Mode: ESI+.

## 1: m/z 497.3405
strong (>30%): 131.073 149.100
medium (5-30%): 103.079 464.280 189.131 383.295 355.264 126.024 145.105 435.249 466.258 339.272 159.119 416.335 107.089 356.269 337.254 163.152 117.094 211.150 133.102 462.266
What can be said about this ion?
Low-mass fragments fit 133.102 C10H13+. Retention 5.3 min.

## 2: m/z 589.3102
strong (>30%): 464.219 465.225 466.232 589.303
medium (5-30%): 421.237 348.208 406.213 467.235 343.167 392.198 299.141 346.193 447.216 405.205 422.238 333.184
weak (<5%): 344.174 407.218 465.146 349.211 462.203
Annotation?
C33H41N4O6+; most likely C33H40N4O6 as [M+H]+. No structure assigned. Likely class: Tetrapyrroles and derivatives. Estimated probability 0.87. Retention 4.9 min.
Ranked candidates for C33H40N4O6 [M+H]+: CC=C1C(=CC2=NC(=Cc3[nH]c(CC4NC(=O)C(CC)=C4C)c(C)c3CCC(=O)O)C(CCC(=O)O)=C2C)NC(=O)C1C (in silico) 13%; none of these 87%

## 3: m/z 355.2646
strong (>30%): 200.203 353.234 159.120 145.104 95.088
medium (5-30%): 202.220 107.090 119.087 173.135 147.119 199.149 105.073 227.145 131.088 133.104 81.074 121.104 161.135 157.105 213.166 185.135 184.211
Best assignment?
Ion formula C24H35O2+; adduct and structure open. Retention 5.0 min.

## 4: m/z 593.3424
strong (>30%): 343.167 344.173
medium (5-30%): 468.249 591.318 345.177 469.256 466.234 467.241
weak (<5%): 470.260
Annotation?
C33H45N4O6+; most likely C33H44N4O6 as [M+H]+. No structure assigned. Likely class: Tetrapyrroles and derivatives. This scan alone may not settle the call. Estimated probability 0.74. Retention 4.4 min.
Ranked candidates for C33H44N4O6 [M+H]+: CCC1=C(C)C(=O)NC1CC1=NC(=Cc2[nH]c(CC3NC(=O)C(CC)C3C)c(C)c2CCC(=O)O)C(CCC(=O)O)=C1C (in silico) 10%; CCC=C(C)C(Cc1[nH]c(C=C2N=C(CC3NC(=O)C(C)=C3CC)C(C)=C2CCC(=O)O)c(CCC(=O)O)c1C)NC=O 3%; none of these 87%

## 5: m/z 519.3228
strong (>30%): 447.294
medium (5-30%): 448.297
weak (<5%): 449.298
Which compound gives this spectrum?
C24H48NaO10+; most likely C24H48O10 as [M+Na]+. No structure assigned. Likely class: Carboxylic acids and derivatives. Estimated probability 0.85. Retention 5.2 min.
Ranked candidates for C24H48O10 [M+Na]+: CC(O)COC(C)COC(C)COC(C)COC(C)COC(C)COC(C)COCCC(=O)O 22%; CC(O)COC(C)COC(C)COC(C)COC(C)COC(C)COC(C)COC(C)C(=O)O (in silico) 4%; CCCCCCCOCCOCCOCCOCCOCCOCCOCCOCCC(=O)O 3%; CC(CO)OCC(C)OCC(C)OCC(C)OCC(C)OCC(C)OCC(C)OCCC(=O)O (in silico) 3%; none of these 68%

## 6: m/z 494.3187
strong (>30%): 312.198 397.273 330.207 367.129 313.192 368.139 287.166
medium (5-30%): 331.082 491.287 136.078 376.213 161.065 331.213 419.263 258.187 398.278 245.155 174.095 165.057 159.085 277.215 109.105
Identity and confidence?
Unassigned. Retention 4.8 min.

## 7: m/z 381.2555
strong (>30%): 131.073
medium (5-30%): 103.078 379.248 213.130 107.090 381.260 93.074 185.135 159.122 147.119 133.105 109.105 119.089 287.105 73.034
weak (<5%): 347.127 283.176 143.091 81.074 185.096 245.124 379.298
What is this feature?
Tentative composition C24H33N2O2+. Estimated probability 0.52. Retention 4.5 min.

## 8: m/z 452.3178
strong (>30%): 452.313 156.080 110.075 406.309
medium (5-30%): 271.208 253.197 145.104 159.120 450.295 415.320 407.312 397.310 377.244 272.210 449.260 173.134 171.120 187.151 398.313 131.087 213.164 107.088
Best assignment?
Tentative composition C24H42N3O5+. This scan alone may not settle the call. Estimated probability 0.74. Retention 4.6 min.

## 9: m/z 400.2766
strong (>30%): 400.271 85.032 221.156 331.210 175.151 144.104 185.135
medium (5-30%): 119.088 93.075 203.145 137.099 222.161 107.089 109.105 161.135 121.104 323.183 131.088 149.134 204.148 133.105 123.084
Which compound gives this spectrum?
Low-mass fragments fit 149.134 C11H17+, 144.104 C7H14NO2+. Retention 4.8 min.

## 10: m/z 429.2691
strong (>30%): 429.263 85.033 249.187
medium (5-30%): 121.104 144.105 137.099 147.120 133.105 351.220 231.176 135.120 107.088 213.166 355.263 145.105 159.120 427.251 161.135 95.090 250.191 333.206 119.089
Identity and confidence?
Tentative composition C26H37O5+. This scan alone may not settle the call. Retention 5.2 min.

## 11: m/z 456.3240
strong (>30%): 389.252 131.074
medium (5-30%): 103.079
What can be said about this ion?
Tentative formulas, best first: C27H42N3O3+, score 0.08. Retention 4.9 min.

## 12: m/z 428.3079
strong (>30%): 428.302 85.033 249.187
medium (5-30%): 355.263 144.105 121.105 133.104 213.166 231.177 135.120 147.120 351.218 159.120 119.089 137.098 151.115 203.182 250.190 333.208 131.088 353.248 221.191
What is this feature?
Low-mass fragments fit 137.098 C9H13O+. Retention 5.2 min.

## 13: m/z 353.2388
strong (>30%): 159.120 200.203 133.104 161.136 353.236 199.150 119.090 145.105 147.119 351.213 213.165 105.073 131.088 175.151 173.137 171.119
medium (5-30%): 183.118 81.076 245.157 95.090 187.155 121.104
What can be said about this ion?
Tentative formulas, best first: C18H33N4OS+, score 0.13. Retention 5.0 min.

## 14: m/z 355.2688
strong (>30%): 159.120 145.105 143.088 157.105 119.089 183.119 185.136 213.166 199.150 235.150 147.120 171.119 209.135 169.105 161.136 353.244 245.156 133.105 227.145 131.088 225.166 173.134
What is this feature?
Tentative formulas, best first: C21H39O2S+, score 0.63. Retention 5.2 min.

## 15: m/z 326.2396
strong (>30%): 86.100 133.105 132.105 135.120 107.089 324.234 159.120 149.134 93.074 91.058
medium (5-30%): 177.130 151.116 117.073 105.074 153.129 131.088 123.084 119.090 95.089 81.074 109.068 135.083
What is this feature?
Low-mass fragments fit 149.134 C11H17+. Retention 5.1 min.

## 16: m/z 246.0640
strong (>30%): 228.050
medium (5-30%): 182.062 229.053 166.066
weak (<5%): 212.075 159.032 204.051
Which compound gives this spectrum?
Tentative formulas, best first: C9H12NO7+, score 0.31. Retention 4.5 min.

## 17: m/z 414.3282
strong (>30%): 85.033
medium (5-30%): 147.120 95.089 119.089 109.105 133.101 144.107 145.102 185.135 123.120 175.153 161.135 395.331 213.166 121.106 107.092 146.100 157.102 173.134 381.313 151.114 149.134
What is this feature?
Low-mass fragments fit 173.134 C13H17+, 151.114 C10H15O+, 145.102 C11H13+. Retention 5.3 min.

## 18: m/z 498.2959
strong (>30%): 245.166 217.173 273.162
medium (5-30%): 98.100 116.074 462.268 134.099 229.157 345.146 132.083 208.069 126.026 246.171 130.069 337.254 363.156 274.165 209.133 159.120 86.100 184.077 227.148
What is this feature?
Tentative composition C26H44NO6S+. This scan alone may not settle the call. Much of the strong signal is not assigned to this ion. Retention 4.7 min.

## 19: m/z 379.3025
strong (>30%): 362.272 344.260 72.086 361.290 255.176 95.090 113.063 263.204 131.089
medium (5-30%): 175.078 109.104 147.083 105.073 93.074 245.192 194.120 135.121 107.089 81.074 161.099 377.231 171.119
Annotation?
Unassigned. Retention 5.1 min.

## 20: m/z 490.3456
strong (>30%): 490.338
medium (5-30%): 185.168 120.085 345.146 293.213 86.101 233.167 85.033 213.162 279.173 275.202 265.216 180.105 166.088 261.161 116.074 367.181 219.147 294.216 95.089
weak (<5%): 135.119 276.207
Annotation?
Low-mass fragments fit 135.119 C10H15+. Retention 4.4 min.

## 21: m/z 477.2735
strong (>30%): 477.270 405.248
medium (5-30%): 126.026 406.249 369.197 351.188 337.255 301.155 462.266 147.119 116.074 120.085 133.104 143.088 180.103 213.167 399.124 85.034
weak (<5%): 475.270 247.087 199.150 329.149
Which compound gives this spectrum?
Low-mass fragments fit 147.119 C11H15+. Retention 4.5 min.

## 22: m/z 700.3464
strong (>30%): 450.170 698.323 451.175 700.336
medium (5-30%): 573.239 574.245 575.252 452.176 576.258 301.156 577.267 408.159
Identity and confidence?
Unassigned. Retention 4.4 min.

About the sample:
Source: Mus musculus
Instrument: impact
Study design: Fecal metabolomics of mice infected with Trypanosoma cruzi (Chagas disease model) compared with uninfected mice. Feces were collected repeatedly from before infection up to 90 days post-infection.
Material: feces
Treatment: Trypanosoma cruzi infection (CL+Luc)
Health: Chagas disease (infected)
Latitude and longitude as deposited: 32.84 N, 117.26 W
Time: day 14 post-infection
Method: LC-MS C18 positive ESI, maXis Impact
Extract: 50% methanol
Infection phase: post
